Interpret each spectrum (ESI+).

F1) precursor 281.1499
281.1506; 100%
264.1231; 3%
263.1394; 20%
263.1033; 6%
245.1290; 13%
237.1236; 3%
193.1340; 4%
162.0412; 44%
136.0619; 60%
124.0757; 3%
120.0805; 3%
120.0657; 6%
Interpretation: Best ion formula, uncertain: C14H21N2O4+. It comes off at 148 s.

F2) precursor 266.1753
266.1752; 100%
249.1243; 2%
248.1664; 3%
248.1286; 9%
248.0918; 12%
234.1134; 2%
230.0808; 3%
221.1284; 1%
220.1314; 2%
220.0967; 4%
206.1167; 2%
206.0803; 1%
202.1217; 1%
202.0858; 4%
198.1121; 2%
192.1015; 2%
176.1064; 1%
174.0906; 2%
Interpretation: Composition C15H24NO3+; not identified further. It comes off at 157 s.

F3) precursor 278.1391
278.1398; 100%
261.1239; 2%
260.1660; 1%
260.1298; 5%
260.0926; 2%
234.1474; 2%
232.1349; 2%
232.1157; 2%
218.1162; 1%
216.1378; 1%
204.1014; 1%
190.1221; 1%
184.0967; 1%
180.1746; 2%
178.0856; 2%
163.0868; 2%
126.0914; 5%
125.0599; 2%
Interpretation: Likely formula C15H19NO4 ([M+H]+, ion C15H20NO4+). (p = 0.74). It comes off at 137 s.
Annotated peaks: 278.1398 C15H20NO4+ (precursor) | 216.1378 C14H18NO+ loss of CH2O3 | 204.1014 C12H14NO2+ loss of C3H6O2 | 190.1221 C12H16NO+ loss of C3H4O3 | 184.0967 C9H14NO3+ loss of C6H6O | 178.0856 C10H12NO2+ | 126.0914 C7H12NO+ | 125.0599 C7H9O2+

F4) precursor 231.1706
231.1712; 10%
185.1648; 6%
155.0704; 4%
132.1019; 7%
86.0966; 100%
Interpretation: Tentatively H-Ile-Val-OH, CCC(C)C(N)C(=O)NC(C(=O)O)C(C)C or a related isomer (C11H22N2O3, [M+H]+). Class: Carboxylic acids and derivatives. (p = 0.50). It comes off at 150 s.
Chance of each structure for C11H22N2O3 [M+H]+: H-Ile-Val-OH, CCC(C)C(N)C(=O)NC(C(=O)O)C(C)C, p=0.50 | Leucylvaline, CC(C)CC(N)C(=O)NC(C(=O)O)C(C)C, p=0.06 | none of these, p=0.44
Annotated peaks: 231.1712 C11H23N2O3+ (precursor) | 185.1648 C10H21N2O+ loss of CH2O2 | 132.1019 C6H14NO2+ loss of C5H9NO | 86.0966 C5H12N+

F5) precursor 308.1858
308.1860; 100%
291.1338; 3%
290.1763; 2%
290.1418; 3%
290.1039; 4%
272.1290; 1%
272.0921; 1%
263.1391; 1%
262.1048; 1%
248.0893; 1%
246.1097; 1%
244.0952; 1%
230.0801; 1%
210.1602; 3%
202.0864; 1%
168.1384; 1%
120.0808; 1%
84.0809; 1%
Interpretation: Best ion formula, uncertain: C17H26NO4+. This scan alone may not settle the call. It comes off at 172 s.

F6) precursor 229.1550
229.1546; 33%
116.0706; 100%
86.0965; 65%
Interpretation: Tentatively H-Ile-Pro-OH, CCC(C)C(N)C(=O)N1CCCC1C(=O)O or a related isomer (C11H20N2O3, [M+H]+). Class: Carboxylic acids and derivatives. (p = 0.51). It comes off at 138 s.
Chance of each structure for C11H20N2O3 [M+H]+: H-Ile-Pro-OH, CCC(C)C(N)C(=O)N1CCCC1C(=O)O, p=0.18 | Leucylproline, CC(C)CC(N)C(=O)N1CCCC1C(=O)O, p=0.14 | none of these, p=0.68
Annotated peaks: 229.1546 C11H21N2O3+ (precursor) | 116.0706 C5H10NO2+ | 86.0965 C5H12N+

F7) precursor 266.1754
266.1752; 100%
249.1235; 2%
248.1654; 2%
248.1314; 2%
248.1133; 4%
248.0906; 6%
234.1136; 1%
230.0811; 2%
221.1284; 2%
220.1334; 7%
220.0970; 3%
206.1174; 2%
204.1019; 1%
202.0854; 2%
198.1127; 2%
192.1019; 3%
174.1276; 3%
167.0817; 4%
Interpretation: Composition C15H24NO3+; not identified further. It comes off at 145 s.

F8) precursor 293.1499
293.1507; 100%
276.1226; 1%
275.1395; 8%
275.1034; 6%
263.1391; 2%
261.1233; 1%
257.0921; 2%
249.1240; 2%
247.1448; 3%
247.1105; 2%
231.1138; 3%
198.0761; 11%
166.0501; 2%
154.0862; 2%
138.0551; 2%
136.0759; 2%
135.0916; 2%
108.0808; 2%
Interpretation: Best ion formula, uncertain: C15H21N2O4+. (p = 0.82). It comes off at 143 s.
Annotated peaks: 293.1507 C15H21N2O4+ (precursor) | 276.1226 C15H18NO4+ loss of NH3 | 275.1395 C15H19N2O3+ loss of H2O | 263.1391 C14H19N2O3+ loss of CH2O | 261.1233 C14H17N2O3+ loss of CH4O | 249.1240 C13H17N2O3+ loss of C2H4O | 247.1448 C14H19N2O2+ loss of CH2O2 | 231.1138 C13H15N2O2+ loss of C2H6O2 | 198.0761 C9H12NO4+ loss of C6H9N | 166.0501 C8H8NO3+ | 154.0862 C8H12NO2+ | 138.0551 C7H8NO2+ | 136.0759 C8H10NO+ | 135.0916 C8H11N2+ | 108.0808 C7H10N+

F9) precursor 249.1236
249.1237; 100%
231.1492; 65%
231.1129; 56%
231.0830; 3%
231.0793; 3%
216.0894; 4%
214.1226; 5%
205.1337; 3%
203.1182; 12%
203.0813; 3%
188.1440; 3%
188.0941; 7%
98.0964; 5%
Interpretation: Composition C13H17N2O3+; not identified further. (p = 0.92). It comes off at 151 s.
Annotated peaks: 249.1237 C13H17N2O3+ (precursor) | 231.1129 C13H15N2O2+ loss of H2O | 205.1337 C12H17N2O+ loss of CO2 | 203.1182 C12H15N2O+ loss of CH2O2 | 203.0813 C11H11N2O2+ loss of C2H6O | 188.0941 C11H12N2O+• | 98.0964 C6H12N+

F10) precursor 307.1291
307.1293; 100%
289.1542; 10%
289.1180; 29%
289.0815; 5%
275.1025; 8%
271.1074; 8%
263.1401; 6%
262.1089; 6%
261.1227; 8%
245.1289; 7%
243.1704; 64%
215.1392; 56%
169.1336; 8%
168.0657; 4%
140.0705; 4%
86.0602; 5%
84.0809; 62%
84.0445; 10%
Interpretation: Best ion formula, uncertain: C15H19N2O5+. It comes off at 162 s.

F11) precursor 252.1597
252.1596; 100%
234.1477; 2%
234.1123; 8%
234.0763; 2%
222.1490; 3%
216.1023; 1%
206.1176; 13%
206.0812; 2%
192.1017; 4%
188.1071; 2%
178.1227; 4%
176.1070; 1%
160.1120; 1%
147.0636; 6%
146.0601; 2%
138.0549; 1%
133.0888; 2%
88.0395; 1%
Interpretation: Best ion formula, uncertain: C14H22NO3+. (p = 0.86). It comes off at 146 s.
Annotated peaks: 252.1596 C14H22NO3+ (precursor) | 222.1490 C13H20NO2+ loss of CH2O | 206.1176 C12H16NO2+ loss of C2H6O | 192.1017 C11H14NO2+ loss of C3H8O | 188.1071 C12H14NO+ loss of C2H8O2 | 178.1227 C11H16NO+ loss of C3H6O2 | 176.1070 C11H14NO+ loss of C3H8O2 | 160.1120 C11H14N+ loss of C3H8O3 | 138.0549 C7H8NO2+ | 88.0395 C3H6NO2+

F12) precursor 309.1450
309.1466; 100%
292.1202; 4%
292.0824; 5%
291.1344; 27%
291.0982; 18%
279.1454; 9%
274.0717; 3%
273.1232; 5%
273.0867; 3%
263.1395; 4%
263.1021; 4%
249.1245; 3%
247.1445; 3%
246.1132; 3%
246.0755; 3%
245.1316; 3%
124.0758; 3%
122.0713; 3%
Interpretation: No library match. No formula scored well. Losses from the precursor: H2O to 291.1344, 2 H2O to 273.1232, CH2O2 to 263.1395, C2H6O to 263.1021. Fragments with one fitting formula: 124.0758 C7H10NO+, 122.0713 C6H8N3+. It comes off at 139 s.

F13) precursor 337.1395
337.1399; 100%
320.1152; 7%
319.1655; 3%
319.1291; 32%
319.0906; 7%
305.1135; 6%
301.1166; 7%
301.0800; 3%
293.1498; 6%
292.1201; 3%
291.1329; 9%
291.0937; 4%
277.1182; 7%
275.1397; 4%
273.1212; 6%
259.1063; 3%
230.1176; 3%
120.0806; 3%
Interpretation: Best ion formula, uncertain: C16H21N2O6+. (p = 0.85). It comes off at 154 s.
Annotated peaks: 337.1399 C16H21N2O6+ (precursor) | 319.1291 C16H19N2O5+ loss of H2O | 305.1135 C15H17N2O5+ loss of CH4O | 293.1498 C15H21N2O4+ loss of CO2 | 291.1329 C15H19N2O4+ loss of CH2O2 | 277.1182 C14H17N2O4+ loss of C2H4O2 | 275.1397 C15H19N2O3+ loss of CH2O3 | 273.1212 C12H19NO6+• | 230.1176 C14H16NO2+ | 120.0806 C8H10N+

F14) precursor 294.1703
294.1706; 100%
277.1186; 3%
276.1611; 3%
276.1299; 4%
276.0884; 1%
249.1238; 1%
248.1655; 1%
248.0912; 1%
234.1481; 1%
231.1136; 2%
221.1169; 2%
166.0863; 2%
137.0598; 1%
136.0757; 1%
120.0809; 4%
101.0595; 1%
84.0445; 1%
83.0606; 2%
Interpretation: Best ion formula, uncertain: C16H24NO4+. This scan alone may not settle the call. It comes off at 150 s.

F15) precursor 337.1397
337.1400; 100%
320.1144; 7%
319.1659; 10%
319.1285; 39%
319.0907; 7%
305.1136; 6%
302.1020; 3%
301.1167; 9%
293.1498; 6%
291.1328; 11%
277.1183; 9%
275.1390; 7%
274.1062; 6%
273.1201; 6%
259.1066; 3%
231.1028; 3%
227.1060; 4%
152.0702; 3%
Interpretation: Likely formula C16H20N2O6 ([M+H]+, ion C16H21N2O6+). (p = 0.76). It comes off at 172 s.
Annotated peaks: 337.1400 C16H21N2O6+ (precursor) | 319.1285 C16H19N2O5+ loss of H2O | 305.1136 C15H17N2O5+ loss of CH4O | 302.1020 C16H16NO5+ loss of H2O + NH3 | 293.1498 C15H21N2O4+ loss of CO2 | 277.1183 C14H17N2O4+ loss of C2H4O2 | 275.1390 C15H19N2O3+ loss of CH2O3 | 273.1201 C12H19NO6+• | 227.1060 C15H15O2+ | 152.0702 C8H10NO2+

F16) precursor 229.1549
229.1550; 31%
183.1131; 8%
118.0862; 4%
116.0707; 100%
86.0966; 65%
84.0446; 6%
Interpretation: Tentatively H-Ile-Pro-OH, CCC(C)C(N)C(=O)N1CCCC1C(=O)O or a related isomer (C11H20N2O3, [M+H]+). Class: Carboxylic acids and derivatives. (p = 0.50). It comes off at 144 s.
Chance of each structure for C11H20N2O3 [M+H]+: H-Ile-Pro-OH, CCC(C)C(N)C(=O)N1CCCC1C(=O)O, p=0.18 | Leucylproline, CC(C)CC(N)C(=O)N1CCCC1C(=O)O, p=0.14 | none of these, p=0.68
Annotated peaks: 229.1550 C11H21N2O3+ (precursor) | 183.1131 C9H15N2O2+ loss of C2H6O | 118.0862 C5H12NO2+ | 116.0707 C5H10NO2+ | 86.0966 C5H12N+ | 84.0446 C4H6NO+

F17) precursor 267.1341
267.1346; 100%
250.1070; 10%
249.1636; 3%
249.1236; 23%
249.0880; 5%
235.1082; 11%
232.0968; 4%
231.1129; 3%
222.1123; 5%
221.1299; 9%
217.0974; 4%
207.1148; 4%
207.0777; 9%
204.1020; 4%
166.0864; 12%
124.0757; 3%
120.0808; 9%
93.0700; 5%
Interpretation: Likely formula C13H18N2O4 ([M+H]+, ion C13H19N2O4+). This scan alone may not settle the call. (p = 0.72). It comes off at 165 s.
Chance of each structure for C13H18N2O4 [M+H]+: COc1cc(OC)nc(C2CCCCC2C(=O)O)n1, p=0.35 | none of these, p=0.65
Annotated peaks: 267.1346 C13H19N2O4+ (precursor) | 250.1070 C13H16NO4+ loss of NH3 | 249.1236 C13H17N2O3+ loss of H2O | 235.1082 C12H15N2O3+ loss of CH4O | 232.0968 C13H14NO3+ loss of H2O + NH3 | 231.1129 C13H15N2O2+ loss of 2 H2O | 222.1123 C12H16NO3+ loss of CH3NO | 217.0974 C12H13N2O2+ loss of CH6O2 | 204.1020 C12H14NO2+ loss of CH5NO2 | 166.0864 C9H12NO2+ | 124.0757 C7H10NO+ | 120.0808 C8H10N+ | 93.0700 C7H9+

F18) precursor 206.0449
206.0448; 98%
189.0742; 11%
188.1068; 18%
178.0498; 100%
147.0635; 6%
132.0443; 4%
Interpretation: Likely formula C10H7NO4 ([M+H]+, ion C10H8NO4+). Class: Quinolines and derivatives. This scan alone may not settle the call. (p = 0.92). It comes off at 164 s.
Chance of each structure for C10H7NO4 [M+H]+: xanthurenic acid, O=C(O)c1cc(O)c2cccc(O)c2n1, p=0.34 | 6-hydroxykynurenic acid, O=C(O)c1cc(=O)c2cc(O)ccc2[nH]1, p=0.05 | (8-hydroxy-4-oxo-1H-quinolin-2-yl) formate, O=COc1cc(=O)c2cccc(O)c2[nH]1, p=0.03 | none of these, p=0.58
Annotated peaks: 206.0448 C10H8NO4+ (precursor) | 178.0498 C9H8NO3+ loss of CO | 132.0443 C8H6NO+ loss of C2H2O3

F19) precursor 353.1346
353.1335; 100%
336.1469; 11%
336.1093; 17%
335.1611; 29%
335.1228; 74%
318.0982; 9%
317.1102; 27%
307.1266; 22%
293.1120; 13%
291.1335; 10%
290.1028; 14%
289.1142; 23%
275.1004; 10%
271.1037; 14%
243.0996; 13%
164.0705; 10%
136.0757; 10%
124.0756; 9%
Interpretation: Best ion formula, uncertain: C16H21N2O7+. It comes off at 168 s.

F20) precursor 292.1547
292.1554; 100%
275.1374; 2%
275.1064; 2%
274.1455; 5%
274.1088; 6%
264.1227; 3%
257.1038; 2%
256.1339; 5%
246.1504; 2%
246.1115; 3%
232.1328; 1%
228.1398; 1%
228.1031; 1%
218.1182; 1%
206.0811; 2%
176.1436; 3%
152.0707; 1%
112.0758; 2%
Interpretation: Composition C16H22NO4+; not identified further. (p = 0.91). It comes off at 144 s.
Annotated peaks: 292.1554 C16H22NO4+ (precursor) | 264.1227 C14H18NO4+ loss of C2H4 | 256.1339 C16H18NO2+ loss of 2 H2O | 246.1115 C14H16NO3+ loss of C2H6O | 232.1328 C14H18NO2+ loss of C2H4O2 | 218.1182 C13H16NO2+ loss of C3H6O2 | 206.0811 C11H12NO3+ loss of C5H10O | 176.1436 C12H18N+ | 152.0707 C8H10NO2+ | 112.0758 C6H10NO+

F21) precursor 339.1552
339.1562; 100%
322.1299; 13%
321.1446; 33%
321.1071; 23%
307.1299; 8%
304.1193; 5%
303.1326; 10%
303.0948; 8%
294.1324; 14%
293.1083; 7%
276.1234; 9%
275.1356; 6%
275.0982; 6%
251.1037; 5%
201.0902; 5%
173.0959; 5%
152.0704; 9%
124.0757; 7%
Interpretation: Composition C16H23N2O6+; not identified further. It comes off at 171 s.

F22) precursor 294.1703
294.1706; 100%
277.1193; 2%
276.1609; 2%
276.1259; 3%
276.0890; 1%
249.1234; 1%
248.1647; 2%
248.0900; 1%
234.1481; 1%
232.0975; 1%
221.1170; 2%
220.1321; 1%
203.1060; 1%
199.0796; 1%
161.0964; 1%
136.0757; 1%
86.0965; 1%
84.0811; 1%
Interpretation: Best ion formula, uncertain: C16H24NO4+. (p = 0.88). It comes off at 143 s.
Annotated peaks: 294.1706 C16H24NO4+ (precursor) | 248.1647 C15H22NO2+ loss of CH2O2 | 234.1481 C14H20NO2+ loss of C2H4O2 | 232.0975 C13H14NO3+ loss of C3H10O | 221.1170 C13H17O3+ loss of C3H7NO | 203.1060 C13H15O2+ loss of C3H9NO2 | 161.0964 C11H13O+ | 136.0757 C8H10NO+ | 86.0965 C5H12N+ | 84.0811 C5H10N+

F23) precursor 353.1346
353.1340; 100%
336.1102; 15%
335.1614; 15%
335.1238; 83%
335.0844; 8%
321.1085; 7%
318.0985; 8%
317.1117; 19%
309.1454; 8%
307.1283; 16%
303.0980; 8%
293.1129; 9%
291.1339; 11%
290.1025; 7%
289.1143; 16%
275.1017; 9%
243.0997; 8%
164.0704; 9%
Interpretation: Best ion formula, uncertain: C16H21N2O7+. (p = 0.60). It comes off at 141 s.
Annotated peaks: 353.1340 C16H21N2O7+ (precursor) | 335.1238 C16H19N2O6+ loss of H2O | 321.1085 C15H17N2O6+ loss of CH4O | 309.1454 C15H21N2O5+ loss of CO2 | 307.1283 C15H19N2O5+ loss of CH2O2 | 303.0980 C15H15N2O5+ loss of CH6O2 | 293.1129 C14H17N2O5+ loss of C2H4O2 | 291.1339 C15H19N2O4+ loss of CH2O3 | 290.1025 C15H16NO5+ loss of CH5NO2 | 275.1017 C14H15N2O4+ loss of C2H6O3 | 164.0704 C9H10NO2+

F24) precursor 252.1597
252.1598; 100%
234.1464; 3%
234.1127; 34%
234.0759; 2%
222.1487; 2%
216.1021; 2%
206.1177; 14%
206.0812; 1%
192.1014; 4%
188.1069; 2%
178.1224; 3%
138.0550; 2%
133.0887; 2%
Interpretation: Best ion formula, uncertain: C14H22NO3+. It comes off at 140 s.

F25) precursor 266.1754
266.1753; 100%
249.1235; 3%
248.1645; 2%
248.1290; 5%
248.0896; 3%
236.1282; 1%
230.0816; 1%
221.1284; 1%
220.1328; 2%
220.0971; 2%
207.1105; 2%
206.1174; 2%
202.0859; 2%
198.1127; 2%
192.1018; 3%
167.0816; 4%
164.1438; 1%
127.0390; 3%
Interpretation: Composition C15H24NO3+; not identified further. This scan alone may not settle the call. (p = 0.91). It comes off at 138 s.
Annotated peaks: 266.1753 C15H24NO3+ (precursor) | 248.1645 C15H22NO2+ loss of H2O | 236.1282 C13H18NO3+ loss of C2H6 | 220.1328 C13H18NO2+ loss of C2H6O | 206.1174 C12H16NO2+ loss of C3H8O | 198.1127 C10H16NO3+ loss of C5H8 | 192.1018 C11H14NO2+ loss of C4H10O | 164.1438 C11H18N+ | 127.0390 C6H7O3+

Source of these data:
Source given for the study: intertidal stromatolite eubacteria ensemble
Acquired on: Q Exactive
Preparation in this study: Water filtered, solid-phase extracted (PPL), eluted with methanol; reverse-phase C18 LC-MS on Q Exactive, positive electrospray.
Sample: setting: marine water; method: C18 reverse phase, positive ESI, Q Exactive; site: S9; material: pool water (dissolved organic matter)
Study: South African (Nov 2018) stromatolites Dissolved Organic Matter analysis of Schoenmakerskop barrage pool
